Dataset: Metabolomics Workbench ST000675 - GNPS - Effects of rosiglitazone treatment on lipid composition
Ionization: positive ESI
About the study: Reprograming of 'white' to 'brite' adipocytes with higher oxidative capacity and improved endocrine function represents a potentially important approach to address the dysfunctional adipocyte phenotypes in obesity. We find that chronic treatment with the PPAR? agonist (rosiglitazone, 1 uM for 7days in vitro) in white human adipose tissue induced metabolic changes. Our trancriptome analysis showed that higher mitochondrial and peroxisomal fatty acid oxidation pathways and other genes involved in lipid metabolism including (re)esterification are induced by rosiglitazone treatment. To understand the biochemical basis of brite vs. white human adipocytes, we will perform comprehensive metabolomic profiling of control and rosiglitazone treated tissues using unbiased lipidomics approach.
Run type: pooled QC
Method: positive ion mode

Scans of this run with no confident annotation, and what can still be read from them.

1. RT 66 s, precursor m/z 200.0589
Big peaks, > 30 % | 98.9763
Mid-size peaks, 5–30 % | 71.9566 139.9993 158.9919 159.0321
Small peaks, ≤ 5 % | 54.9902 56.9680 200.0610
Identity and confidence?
Likely calcium adduct ion: CaC7H14NO3+. (p = 0.58)

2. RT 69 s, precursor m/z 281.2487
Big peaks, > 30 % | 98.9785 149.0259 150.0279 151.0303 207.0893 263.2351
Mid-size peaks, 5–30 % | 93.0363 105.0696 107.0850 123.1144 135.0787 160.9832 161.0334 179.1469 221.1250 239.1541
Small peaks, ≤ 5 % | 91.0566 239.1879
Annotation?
By mass alone: 107.0850 C8H11+.

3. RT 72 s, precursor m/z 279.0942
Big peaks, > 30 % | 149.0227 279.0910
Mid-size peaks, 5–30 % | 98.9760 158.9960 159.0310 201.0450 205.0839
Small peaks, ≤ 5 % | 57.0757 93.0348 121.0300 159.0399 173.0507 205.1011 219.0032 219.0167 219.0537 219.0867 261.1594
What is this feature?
Composition C18H16OP+; not identified further. Some main peaks are unassigned, so the spectrum may be mixed.

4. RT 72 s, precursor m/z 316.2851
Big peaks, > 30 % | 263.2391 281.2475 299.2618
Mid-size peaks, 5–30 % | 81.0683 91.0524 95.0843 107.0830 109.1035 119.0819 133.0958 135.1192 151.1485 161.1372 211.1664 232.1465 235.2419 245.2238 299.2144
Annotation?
No annotation.

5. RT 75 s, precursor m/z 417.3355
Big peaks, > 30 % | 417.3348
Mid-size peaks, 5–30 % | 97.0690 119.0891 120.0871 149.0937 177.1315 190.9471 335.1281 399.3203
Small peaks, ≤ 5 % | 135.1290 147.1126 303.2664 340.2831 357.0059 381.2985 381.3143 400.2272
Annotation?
Ion C27H45O3+, likely [M+H]+ of C27H44O3; structure open.

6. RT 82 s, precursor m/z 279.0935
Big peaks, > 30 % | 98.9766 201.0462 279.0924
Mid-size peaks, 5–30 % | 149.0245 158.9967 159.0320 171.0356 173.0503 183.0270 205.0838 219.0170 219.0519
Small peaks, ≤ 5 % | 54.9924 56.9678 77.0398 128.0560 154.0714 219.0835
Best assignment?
Triphenylphosphine oxide, O=P(c1ccccc1)(c1ccccc1)c1ccccc1 or a close isomer (C18H15OP, [M+H]+).

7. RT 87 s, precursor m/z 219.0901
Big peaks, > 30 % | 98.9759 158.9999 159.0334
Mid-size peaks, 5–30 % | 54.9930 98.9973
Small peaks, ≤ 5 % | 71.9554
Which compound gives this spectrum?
Likely metal adduct ion. (p = 0.71)

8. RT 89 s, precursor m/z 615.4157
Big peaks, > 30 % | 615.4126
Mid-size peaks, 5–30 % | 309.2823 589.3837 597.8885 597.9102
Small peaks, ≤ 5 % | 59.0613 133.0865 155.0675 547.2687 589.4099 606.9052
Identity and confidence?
By mass alone: 133.0865 C6H13O3+, 59.0613 C2H7N2+.

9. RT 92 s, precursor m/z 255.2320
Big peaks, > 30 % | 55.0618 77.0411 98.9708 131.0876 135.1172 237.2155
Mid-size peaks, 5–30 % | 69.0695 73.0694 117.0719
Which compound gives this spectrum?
By mass alone: 69.0695 C5H9+.

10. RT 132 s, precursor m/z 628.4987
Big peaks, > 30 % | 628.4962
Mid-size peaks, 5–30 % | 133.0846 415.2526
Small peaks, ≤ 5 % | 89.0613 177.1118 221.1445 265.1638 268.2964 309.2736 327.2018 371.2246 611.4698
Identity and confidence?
[M+NH4]+ of C32H66O10; a weak lead is CCCCCCCCCCCCCCOCCOCCOCCOCCOCCOCCOCCOCCOCCO or something close to it. (p = 0.51).
Peaks:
  177.1118: C8H17O4+
  327.2018: C14H31O8+
  415.2526: C18H39O10+
  611.4698: C32H67O10+ (NH3 lost)
  628.4962: precursor
Structure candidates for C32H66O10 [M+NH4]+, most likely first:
  CCCCCCCCCCCCCCOCCOCCOCCOCCOCCOCCOCCOCCOCCO 44%
  CCCCCCCCCCCCC(C)OCCOCCOCCOCCOCCOCCOCCOCCOCCO (in silico) 3%
  something else 53%

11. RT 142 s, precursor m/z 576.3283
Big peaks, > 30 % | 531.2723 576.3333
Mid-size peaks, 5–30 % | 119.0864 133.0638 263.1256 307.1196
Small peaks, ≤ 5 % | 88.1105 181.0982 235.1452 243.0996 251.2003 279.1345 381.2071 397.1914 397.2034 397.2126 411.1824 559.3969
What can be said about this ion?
Losses from the precursor: C2H7N to 531.2723. By mass alone: 119.0864 C9H11+.

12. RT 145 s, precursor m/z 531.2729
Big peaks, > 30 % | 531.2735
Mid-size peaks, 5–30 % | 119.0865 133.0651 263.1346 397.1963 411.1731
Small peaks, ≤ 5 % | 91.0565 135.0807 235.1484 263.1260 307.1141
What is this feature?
Ion formula probably C33H39O6+. Another ion of the same compound would help confirm this. (p = 0.76).
Peaks:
  119.0865: C9H11+
  133.0651: C9H9O+
  135.0807: C9H11O+
  235.1484: C18H19+
  397.1963: C31H25+
  531.2735: precursor

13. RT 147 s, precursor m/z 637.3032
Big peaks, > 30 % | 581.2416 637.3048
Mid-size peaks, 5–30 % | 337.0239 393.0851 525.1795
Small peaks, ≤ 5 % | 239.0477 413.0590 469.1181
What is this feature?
Ion formula probably C33H51O8P2+. Another ion of the same compound would help confirm this. (p = 0.76).
Peaks:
  393.0851: C15H23O8P2+
  469.1181: C21H27O8P2+
  525.1795: C25H35O8P2+
  581.2416: C29H43O8P2+ (C4H8 lost)
  637.3048: precursor

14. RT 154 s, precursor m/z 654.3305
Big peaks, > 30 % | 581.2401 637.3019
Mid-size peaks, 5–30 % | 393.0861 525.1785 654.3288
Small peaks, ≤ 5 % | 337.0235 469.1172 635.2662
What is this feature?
[M+NH4]+ of C33H50O8P2; best candidate, uncertain: CC(C)(C)c1ccc(OP2(=O)OCC3(CO2)COP(=O)(Oc2ccc(C(C)(C)C)cc2C(C)(C)C)OC3)c(C(C)(C)C)c1. (p = 0.63).
Peaks:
  337.0235: C11H15O8P2+
  393.0861: C15H23O8P2+
  525.1785: C25H35O8P2+
  581.2401: C29H43O8P2+ (C4H11N lost)
  637.3019: C33H51O8P2+ (NH3 lost)
  654.3288: precursor
Structure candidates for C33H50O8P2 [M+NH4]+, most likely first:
  CC(C)(C)c1ccc(OP2(=O)OCC3(CO2)COP(=O)(Oc2ccc(C(C)(C)C)cc2C(C)(C)C)OC3)c(C(C)(C)C)c1 63%
  something else 37%

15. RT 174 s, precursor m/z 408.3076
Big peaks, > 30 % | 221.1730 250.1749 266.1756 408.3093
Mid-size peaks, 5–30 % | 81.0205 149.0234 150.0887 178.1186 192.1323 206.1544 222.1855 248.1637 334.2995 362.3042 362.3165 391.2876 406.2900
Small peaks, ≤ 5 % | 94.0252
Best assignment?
Ion formula probably C24H42NO4+. This scan alone may not settle the call.

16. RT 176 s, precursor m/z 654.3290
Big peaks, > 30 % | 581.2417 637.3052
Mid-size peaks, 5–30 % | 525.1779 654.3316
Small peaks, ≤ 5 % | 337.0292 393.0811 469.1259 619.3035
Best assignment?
[M+NH4]+ of C33H50O8P2; best candidate, uncertain: CC(C)(C)c1ccc(OP2(=O)OCC3(CO2)COP(=O)(Oc2ccc(C(C)(C)C)cc2C(C)(C)C)OC3)c(C(C)(C)C)c1. (p = 0.63).
Peaks:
  525.1779: C25H35O8P2+
  581.2417: C29H43O8P2+ (C4H11N lost)
  637.3052: C33H51O8P2+ (NH3 lost)
  654.3316: precursor
Structure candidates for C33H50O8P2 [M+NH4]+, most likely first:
  CC(C)(C)c1ccc(OP2(=O)OCC3(CO2)COP(=O)(Oc2ccc(C(C)(C)C)cc2C(C)(C)C)OC3)c(C(C)(C)C)c1 63%
  something else 37%

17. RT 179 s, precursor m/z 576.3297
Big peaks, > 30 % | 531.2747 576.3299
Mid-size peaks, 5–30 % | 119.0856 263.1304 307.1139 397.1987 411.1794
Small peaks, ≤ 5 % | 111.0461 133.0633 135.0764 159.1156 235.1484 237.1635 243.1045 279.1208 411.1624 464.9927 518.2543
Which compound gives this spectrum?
Losses from the precursor: C2H7N to 531.2747. By mass alone: 119.0856 C9H11+.

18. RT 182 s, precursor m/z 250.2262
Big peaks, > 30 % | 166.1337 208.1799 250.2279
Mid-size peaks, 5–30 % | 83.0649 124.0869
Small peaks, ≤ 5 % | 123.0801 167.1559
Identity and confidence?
Ion C15H28N3+, likely [M+H]+ of C15H27N3; structure open. (p = 0.87).
Peaks:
  124.0869: C6H10N3+
  166.1337: C9H16N3+ (C6H12 lost)
  208.1799: C12H22N3+ (C3H6 lost)
  250.2279: precursor

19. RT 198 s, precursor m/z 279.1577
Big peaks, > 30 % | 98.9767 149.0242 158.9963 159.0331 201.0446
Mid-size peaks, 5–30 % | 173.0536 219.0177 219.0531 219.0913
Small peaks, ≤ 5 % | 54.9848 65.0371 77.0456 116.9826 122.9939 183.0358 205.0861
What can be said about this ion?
Likely calcium adduct ion: CaC10H27N2O4+. (p = 0.73)

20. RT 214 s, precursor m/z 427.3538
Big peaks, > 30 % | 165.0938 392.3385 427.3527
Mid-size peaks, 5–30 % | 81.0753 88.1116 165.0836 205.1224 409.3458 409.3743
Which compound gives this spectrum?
Losses from the precursor: H2O to 409.3458. By mass alone: 88.1116 C5H14N+.

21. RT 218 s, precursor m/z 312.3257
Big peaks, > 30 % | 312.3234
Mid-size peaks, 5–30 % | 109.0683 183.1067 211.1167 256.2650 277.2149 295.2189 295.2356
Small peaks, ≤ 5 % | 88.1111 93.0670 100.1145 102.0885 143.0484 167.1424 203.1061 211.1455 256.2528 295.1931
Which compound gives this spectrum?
Losses from the precursor: C4H8 to 256.2650. By mass alone: 88.1111 C5H14N+.

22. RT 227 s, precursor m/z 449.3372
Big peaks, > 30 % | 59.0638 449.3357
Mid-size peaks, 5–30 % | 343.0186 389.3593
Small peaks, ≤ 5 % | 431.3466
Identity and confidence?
Ion formula probably C29H46NaO2+. Another ion of the same compound would help confirm this.

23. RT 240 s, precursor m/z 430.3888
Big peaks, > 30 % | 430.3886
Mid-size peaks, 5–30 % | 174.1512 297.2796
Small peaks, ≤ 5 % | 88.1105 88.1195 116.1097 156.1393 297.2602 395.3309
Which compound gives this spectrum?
Ion formula probably C25H52NO4+. This scan alone may not settle the call.

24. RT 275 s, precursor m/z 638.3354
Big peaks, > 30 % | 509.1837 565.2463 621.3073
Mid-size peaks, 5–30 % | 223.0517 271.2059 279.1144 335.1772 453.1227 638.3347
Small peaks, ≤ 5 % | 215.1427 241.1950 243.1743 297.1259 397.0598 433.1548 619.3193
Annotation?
Ion formula probably C33H54NO7P2+. (p = 0.59).
Peaks:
  223.0517: C11H12O3P+
  271.2059: C19H27O+
  279.1144: C15H20O3P+
  335.1772: C19H28O3P+
  453.1227: C21H27O7P2+
  509.1837: C25H35O7P2+
  565.2463: C29H43O7P2+ (C4H11N lost)
  621.3073: C33H51O7P2+ (NH3 lost)
  638.3347: precursor
Structure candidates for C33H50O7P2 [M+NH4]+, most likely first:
  CC(C)(C)c1ccc(OP2OCC3(CO2)COP(=O)(Oc2ccc(C(C)(C)C)cc2C(C)(C)C)OC3)c(C(C)(C)C)c1 38%
  something else 62%

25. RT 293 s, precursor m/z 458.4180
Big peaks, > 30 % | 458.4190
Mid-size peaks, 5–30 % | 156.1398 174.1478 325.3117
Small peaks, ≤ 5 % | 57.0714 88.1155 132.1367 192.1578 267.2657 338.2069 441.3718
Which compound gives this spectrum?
Ion formula probably C27H56NO4+. This spectrum alone may not be enough to confirm it. (p = 0.52).
Peaks:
  174.1478: C9H20NO2+
  325.3117: C21H41O2+
  458.4190: precursor
